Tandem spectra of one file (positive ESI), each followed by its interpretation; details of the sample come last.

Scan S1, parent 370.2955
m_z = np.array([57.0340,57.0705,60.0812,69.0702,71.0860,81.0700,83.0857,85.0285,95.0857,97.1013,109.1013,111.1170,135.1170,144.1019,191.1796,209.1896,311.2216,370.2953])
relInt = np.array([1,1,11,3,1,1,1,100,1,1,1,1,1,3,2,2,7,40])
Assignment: Peaks explained: 311.2216 C18H31O4+, 85.0285 C4H5O2+, 60.0812 C3H10N+. C21H40NO4+; most likely C21H40NO4 as [M]+. No structure assigned. Class: Fatty Acyls. Retention 6.5 min.

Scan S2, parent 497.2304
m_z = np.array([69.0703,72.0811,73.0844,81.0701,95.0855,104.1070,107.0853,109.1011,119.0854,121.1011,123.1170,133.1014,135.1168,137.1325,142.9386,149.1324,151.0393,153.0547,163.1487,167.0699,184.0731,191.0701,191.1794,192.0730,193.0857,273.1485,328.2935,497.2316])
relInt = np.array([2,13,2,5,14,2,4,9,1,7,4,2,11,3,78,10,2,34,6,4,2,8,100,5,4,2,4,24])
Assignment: Low-mass fragments fit 163.1487 C12H19+, 153.0547 C8H9O3+, 149.1324 C11H17+, 109.1011 C8H13+, 95.0855 C7H11+, 72.0811 C4H10N+. Retention 6.6 min.

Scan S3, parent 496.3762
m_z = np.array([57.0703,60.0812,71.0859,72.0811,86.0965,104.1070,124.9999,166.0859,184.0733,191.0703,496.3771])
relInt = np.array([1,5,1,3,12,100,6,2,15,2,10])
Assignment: Probably LPC O-17:0, C25H54NO6P, as [M+H]+. Retention 6.7 min.

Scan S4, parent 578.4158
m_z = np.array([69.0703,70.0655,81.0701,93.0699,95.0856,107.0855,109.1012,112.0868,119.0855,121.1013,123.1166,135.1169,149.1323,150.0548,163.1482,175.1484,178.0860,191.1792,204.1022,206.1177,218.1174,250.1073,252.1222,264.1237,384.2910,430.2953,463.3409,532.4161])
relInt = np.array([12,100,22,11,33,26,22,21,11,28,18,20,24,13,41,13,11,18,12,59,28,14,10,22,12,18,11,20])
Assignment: Candidate ion formulas, none certain: C32H56N3O6+, score 0.43. Low-mass fragments fit 163.1482 C12H19+, 149.1323 C11H17+, 112.0868 C5H10N3+, 109.1012 C8H13+, 107.0855 C8H11+, 95.0856 C7H11+, 81.0701 C6H9+, 70.0655 C4H8N+. Possible markers: 70.0655 (proline immonium). Retention 6.6 min.

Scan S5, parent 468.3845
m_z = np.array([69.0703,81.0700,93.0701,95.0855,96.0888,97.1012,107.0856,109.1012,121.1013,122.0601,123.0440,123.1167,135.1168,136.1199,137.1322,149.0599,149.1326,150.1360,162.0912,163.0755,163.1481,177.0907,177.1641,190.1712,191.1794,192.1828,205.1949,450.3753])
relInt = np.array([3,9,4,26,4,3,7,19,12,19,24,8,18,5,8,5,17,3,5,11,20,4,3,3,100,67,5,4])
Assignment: Low-mass fragments fit 163.1481 C12H19+, 149.1326 C11H17+, 123.1167 C9H15+, 123.0440 C7H7O2+, 122.0601 C7H8NO+, 109.1012 C8H13+, 95.0855 C7H11+, 81.0700 C6H9+. Retention 6.8 min.

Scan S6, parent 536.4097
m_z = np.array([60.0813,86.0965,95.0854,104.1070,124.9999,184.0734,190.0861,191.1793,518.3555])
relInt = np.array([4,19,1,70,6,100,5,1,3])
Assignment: Main product ions: 184.0734 C5H15NO4P+, 104.1070 C5H14NO+. Tentatively the lipid LPC O-20:1 (C28H58NO6P, [M+H]+). Retention 6.7 min.

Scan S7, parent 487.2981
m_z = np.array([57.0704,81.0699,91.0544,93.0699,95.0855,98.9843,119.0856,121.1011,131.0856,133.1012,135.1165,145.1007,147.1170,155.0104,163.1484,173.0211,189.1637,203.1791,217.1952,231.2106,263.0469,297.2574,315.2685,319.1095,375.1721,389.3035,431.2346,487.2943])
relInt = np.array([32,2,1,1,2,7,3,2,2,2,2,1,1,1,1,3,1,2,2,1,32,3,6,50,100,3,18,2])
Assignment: Fragment formulas: 375.1721 C21H28O4P+, 319.1095 C17H20O4P+, 57.0704 C4H9+. Tentatively CC(C)(C)c1cc2c(c(C(C)(C)C)c1)OP(=O)(O)Oc1c(cc(C(C)(C)C)cc1C(C)(C)C)C2 (C29H43O4P, [M+H]+). Retention 6.5 min.
Possible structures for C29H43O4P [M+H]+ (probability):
  CC(C)(C)c1cc2c(c(C(C)(C)C)c1)OP(=O)(O)Oc1c(cc(C(C)(C)C)cc1C(C)(C)C)C2 (0.52)
  CC(C)(C)c1ccc2c(C(C)(C)C)c1Cc1c(C(C)(C)C)ccc(c1C(C)(C)C)OP(=O)(O)O2 (0.04)
  COP1(=O)Oc2c(cc(C(C)(C)C)cc2C(C)(C)C)-c2cc(C(C)(C)C)cc(C(C)(C)C)c2O1 (0.04)
  CC(C)(C)c1cc2c(c(C(C)(C)C)c1)Cc1c(cc(C(C)(C)C)cc1C(C)(C)C)OP(=O)(O)O2 (0.04)
  other (0.36)

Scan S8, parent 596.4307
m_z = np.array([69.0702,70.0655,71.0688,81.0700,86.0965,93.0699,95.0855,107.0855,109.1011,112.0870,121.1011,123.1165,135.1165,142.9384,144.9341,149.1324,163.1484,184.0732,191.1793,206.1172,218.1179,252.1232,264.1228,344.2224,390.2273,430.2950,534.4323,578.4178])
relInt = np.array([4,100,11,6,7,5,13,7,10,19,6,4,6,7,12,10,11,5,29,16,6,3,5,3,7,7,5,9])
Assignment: Ion formula probably C37H58NO5+. Retention 6.7 min.

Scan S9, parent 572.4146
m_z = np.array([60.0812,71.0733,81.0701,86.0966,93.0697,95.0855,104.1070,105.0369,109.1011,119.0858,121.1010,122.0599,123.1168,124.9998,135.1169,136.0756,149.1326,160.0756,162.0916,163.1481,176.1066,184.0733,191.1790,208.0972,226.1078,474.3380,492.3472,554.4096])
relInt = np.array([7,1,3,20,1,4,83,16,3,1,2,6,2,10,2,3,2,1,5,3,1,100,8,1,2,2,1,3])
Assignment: Low-mass fragments fit 122.0599 C7H8NO+, 104.1070 C5H14NO+, 86.0966 C5H12N+, 60.0812 C3H10N+. Possible markers: 104.1070 (choline). Retention 6.6 min.

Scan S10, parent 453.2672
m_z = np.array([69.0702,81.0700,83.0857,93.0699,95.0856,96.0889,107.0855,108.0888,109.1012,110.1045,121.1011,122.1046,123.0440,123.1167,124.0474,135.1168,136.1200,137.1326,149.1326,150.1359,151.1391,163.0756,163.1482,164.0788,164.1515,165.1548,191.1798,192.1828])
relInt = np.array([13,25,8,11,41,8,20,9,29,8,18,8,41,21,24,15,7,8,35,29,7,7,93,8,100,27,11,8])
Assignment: Low-mass fragments fit 163.1482 C12H19+, 149.1326 C11H17+, 123.1167 C9H15+, 123.0440 C7H7O2+, 109.1012 C8H13+, 107.0855 C8H11+, 95.0856 C7H11+, 81.0700 C6H9+. Retention 6.5 min.

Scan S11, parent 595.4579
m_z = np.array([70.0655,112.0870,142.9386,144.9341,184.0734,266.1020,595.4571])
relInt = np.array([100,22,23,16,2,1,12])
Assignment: Low-mass fragments fit 112.0870 C5H10N3+, 70.0655 C4H8N+. Possible markers: 70.0655 (proline immonium). Retention 6.7 min.

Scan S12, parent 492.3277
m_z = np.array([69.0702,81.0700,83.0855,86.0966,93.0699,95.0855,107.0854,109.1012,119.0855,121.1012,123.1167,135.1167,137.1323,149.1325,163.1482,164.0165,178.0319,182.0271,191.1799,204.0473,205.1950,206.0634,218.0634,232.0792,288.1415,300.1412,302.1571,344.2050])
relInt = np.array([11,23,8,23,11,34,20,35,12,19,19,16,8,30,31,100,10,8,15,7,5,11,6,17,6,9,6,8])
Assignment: Low-mass fragments fit 163.1482 C12H19+, 149.1325 C11H17+, 123.1167 C9H15+, 109.1012 C8H13+, 107.0854 C8H11+, 95.0855 C7H11+, 86.0966 C5H12N+, 81.0700 C6H9+. Possible markers: 86.0966 (leucine or isoleucine immonium). Retention 6.5 min.

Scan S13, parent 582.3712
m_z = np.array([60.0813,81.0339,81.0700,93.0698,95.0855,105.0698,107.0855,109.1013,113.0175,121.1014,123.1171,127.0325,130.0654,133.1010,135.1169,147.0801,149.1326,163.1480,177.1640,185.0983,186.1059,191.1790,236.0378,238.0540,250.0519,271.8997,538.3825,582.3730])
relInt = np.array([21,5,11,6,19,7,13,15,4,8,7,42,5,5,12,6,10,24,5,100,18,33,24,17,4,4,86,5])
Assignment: Neutral losses: CO2 to 538.3825. Low-mass fragments fit 163.1480 C12H19+, 149.1326 C11H17+, 123.1171 C9H15+, 109.1013 C8H13+, 107.0855 C8H11+, 95.0855 C7H11+, 81.0700 C6H9+, 60.0813 C3H10N+. Retention 6.7 min.

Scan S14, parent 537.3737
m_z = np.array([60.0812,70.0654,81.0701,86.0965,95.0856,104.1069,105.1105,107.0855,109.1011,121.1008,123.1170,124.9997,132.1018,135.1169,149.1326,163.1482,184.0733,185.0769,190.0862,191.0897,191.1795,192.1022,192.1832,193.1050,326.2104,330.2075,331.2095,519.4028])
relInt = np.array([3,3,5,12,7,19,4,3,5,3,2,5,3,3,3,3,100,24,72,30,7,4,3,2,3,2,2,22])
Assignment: Tentatively the lipid LPC 19:1 (C27H54NO7P, [M+H]+). What was isolated is the M+1 isotope of that ion. Retention 6.6 min.

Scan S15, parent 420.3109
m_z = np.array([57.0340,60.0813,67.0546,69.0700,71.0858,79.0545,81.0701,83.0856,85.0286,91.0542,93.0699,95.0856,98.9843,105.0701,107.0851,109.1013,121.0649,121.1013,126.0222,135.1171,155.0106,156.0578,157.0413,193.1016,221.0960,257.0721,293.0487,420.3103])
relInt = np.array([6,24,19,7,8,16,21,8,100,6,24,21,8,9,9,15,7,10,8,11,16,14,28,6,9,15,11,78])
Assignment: Probably CAR 18:4, C25H41NO4, as [M+H]+. Retention 6.6 min.

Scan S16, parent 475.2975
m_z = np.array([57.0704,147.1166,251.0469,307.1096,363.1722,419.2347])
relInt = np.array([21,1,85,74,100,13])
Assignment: Tentatively bis(2,4-ditert-butylphenyl) hydrogen phosphate, CC(C)(C)c1ccc(OP(=O)(O)Oc2ccc(C(C)(C)C)cc2C(C)(C)C)c(C(C)(C)C)c1 (C28H43O4P, [M+H]+). Retention 6.8 min.
Possible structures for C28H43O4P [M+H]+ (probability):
  bis(2,4-ditert-butylphenyl) hydrogen phosphate, CC(C)(C)c1ccc(OP(=O)(O)Oc2ccc(C(C)(C)C)cc2C(C)(C)C)c(C(C)(C)C)c1 (0.59)
  other (0.41)

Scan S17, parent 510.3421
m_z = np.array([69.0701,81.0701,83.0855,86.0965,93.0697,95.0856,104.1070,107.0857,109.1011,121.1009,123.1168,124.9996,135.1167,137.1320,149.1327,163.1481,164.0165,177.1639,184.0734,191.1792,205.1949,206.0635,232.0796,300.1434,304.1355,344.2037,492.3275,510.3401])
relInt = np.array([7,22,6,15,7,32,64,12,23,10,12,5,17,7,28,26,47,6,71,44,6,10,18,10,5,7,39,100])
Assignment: Low-mass fragments fit 163.1481 C12H19+, 149.1327 C11H17+, 109.1011 C8H13+, 107.0857 C8H11+, 104.1070 C5H14NO+, 95.0856 C7H11+, 86.0965 C5H12N+, 81.0701 C6H9+. Possible markers: 104.1070 (choline). Retention 6.7 min.

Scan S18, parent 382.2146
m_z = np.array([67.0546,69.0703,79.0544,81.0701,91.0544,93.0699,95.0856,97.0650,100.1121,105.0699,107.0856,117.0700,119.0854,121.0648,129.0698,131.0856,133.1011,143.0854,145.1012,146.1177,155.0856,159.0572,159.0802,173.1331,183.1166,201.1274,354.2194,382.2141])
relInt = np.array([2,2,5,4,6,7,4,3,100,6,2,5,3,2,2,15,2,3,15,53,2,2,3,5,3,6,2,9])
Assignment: Candidate ion formulas, none certain: C20H33NO4P+, score 0.63; C21H33ClNO3+, score 0.08. Low-mass fragments fit 173.1331 C13H17+, 146.1177 C7H16NO2+, 145.1012 C11H13+, 131.0856 C10H11+, 105.0699 C8H9+, 100.1121 C6H14N+, 93.0699 C7H9+, 91.0544 C7H7+. Retention 6.7 min.

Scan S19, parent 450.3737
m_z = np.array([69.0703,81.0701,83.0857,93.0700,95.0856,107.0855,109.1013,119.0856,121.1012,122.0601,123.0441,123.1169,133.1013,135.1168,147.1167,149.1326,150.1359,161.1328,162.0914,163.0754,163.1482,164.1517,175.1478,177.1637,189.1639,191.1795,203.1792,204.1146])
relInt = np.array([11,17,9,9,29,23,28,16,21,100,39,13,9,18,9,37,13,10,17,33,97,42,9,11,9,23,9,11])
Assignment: Low-mass fragments fit 163.1482 C12H19+, 149.1326 C11H17+, 123.0441 C7H7O2+, 122.0601 C7H8NO+, 109.1013 C8H13+, 107.0855 C8H11+, 95.0856 C7H11+, 81.0701 C6H9+. Retention 6.7 min.

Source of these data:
Source given for the study: environmental samples
Acquired on: Q Exactive
Study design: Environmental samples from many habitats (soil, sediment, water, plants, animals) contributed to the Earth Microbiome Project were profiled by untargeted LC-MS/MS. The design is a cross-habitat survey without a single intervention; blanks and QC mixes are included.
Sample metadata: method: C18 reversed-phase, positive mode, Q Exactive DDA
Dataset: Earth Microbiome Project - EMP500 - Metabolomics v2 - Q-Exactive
